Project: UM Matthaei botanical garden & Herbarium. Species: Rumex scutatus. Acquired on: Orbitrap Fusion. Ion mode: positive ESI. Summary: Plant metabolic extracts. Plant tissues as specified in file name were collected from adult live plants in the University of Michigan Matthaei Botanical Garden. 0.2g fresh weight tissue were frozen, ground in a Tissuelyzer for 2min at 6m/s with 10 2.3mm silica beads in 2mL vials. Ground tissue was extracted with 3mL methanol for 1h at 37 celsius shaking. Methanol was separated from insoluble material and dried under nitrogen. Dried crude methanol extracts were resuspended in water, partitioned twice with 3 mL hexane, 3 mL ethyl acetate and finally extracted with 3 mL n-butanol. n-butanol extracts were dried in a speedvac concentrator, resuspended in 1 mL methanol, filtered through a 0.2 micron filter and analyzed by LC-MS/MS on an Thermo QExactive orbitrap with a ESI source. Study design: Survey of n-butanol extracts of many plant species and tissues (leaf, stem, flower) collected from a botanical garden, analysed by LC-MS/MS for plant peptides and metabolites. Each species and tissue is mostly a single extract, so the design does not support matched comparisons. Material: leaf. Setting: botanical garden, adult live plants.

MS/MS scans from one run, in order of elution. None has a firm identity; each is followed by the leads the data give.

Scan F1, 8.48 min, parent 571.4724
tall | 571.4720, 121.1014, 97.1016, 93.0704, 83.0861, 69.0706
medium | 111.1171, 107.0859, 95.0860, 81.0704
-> Tentative composition C37H63O4+.
Peak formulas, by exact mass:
  571.4720: C37H63O4+ precursor
  121.1014: C9H13+
  111.1171: C8H15+
  107.0859: C8H11+
  97.1016: C7H13+
  95.0860: C7H11+
  93.0704: C7H9+
  83.0861: C6H11+
  81.0704: C6H9+
  69.0706: C5H9+

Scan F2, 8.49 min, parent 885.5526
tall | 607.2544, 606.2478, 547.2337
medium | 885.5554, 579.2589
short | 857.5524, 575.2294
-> Tentatively Pheophytin-b, C=Cc1c(C)c2cc3nc(c4c5[nH]c(cc6nc(cc1[nH]2)C(C=O)=C6CC)c(C)c5C(=O)C4C(=O)OC)C(CCC(=O)OCC=C(C)CCCC(C)CCCC(C)CCCC(C)C)C3C or a related isomer (C55H72N4O6, [M+H]+).
Candidates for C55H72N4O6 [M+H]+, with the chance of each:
  Pheophytin-b, C=Cc1c(C)c2cc3nc(c4c5[nH]c(cc6nc(cc1[nH]2)C(C=O)=C6CC)c(C)c5C(=O)C4C(=O)OC)C(CCC(=O)OCC=C(C)CCCC(C)CCCC(C)CCCC(C)C)C3C: 67%
  something else: 33%
Peak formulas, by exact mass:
  885.5554: C55H73N4O6+ precursor
  607.2544: C35H35N4O6+
  606.2478: C35H34N4O6+•
  579.2589: C34H35N4O5+
  547.2337: C33H31N4O4+

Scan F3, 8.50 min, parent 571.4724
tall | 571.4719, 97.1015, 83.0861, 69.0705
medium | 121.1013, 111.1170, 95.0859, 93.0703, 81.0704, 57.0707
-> Tentative composition C37H63O4+.
Peak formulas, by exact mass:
  571.4719: C37H63O4+ precursor
  121.1013: C9H13+
  111.1170: C8H15+
  97.1015: C7H13+
  95.0859: C7H11+
  93.0703: C7H9+
  83.0861: C6H11+
  81.0704: C6H9+
  69.0705: C5H9+
  57.0707: C4H9+

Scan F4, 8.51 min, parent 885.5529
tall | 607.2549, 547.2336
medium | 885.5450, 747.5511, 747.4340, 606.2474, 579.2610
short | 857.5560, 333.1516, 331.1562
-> Tentatively Pheophytin-b, C=Cc1c(C)c2cc3nc(c4c5[nH]c(cc6nc(cc1[nH]2)C(C=O)=C6CC)c(C)c5C(=O)C4C(=O)OC)C(CCC(=O)OCC=C(C)CCCC(C)CCCC(C)CCCC(C)C)C3C or a related isomer (C55H72N4O6, [M+H]+).
Candidates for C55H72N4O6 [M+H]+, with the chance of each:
  Pheophytin-b, C=Cc1c(C)c2cc3nc(c4c5[nH]c(cc6nc(cc1[nH]2)C(C=O)=C6CC)c(C)c5C(=O)C4C(=O)OC)C(CCC(=O)OCC=C(C)CCCC(C)CCCC(C)CCCC(C)C)C3C: 65%
  something else: 35%
Peak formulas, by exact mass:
  885.5450: C55H73N4O6+ precursor
  857.5560: C54H73N4O5+ (CO lost)
  747.4340: C47H59N2O6+
  607.2549: C35H35N4O6+
  606.2474: C35H34N4O6+•
  579.2610: C34H35N4O5+
  547.2336: C33H31N4O4+

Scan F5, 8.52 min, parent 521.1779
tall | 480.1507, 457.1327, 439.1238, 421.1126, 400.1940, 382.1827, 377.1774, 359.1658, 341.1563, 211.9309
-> Ranked ion formulas (unconfirmed): C25H33N2O6S2+ (80% of fragment height). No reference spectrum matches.

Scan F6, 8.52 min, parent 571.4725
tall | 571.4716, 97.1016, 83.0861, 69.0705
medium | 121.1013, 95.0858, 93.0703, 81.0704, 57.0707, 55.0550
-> Tentative composition C37H63O4+.
Peak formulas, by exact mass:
  571.4716: C37H63O4+ precursor
  121.1013: C9H13+
  97.1016: C7H13+
  95.0858: C7H11+
  93.0703: C7H9+
  83.0861: C6H11+
  81.0704: C6H9+
  69.0705: C5H9+
  57.0707: C4H9+
  55.0550: C4H7+

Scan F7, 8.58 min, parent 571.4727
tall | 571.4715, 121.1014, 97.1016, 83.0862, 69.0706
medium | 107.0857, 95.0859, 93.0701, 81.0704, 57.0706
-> Tentative composition C37H63O4+.
Peak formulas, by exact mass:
  571.4715: C37H63O4+ precursor
  121.1014: C9H13+
  107.0857: C8H11+
  97.1016: C7H13+
  95.0859: C7H11+
  93.0701: C7H9+
  83.0862: C6H11+
  81.0704: C6H9+
  69.0706: C5H9+
  57.0706: C4H9+

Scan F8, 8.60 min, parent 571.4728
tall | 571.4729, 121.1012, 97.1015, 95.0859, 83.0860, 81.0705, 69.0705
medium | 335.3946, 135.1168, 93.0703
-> Tentative composition C37H63O4+.
Peak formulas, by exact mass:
  571.4729: C37H63O4+ precursor
  135.1168: C10H15+
  121.1012: C9H13+
  97.1015: C7H13+
  95.0859: C7H11+
  93.0703: C7H9+
  83.0860: C6H11+
  81.0705: C6H9+
  69.0705: C5H9+

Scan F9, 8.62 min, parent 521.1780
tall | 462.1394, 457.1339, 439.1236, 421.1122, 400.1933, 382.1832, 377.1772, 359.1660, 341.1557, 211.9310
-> Ranked ion formulas (unconfirmed): C25H33N2O6S2+ (80% of fragment height). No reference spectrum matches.

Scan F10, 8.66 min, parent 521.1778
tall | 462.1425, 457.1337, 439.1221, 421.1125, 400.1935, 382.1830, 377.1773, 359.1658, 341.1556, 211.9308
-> Formula: undetermined. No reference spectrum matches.
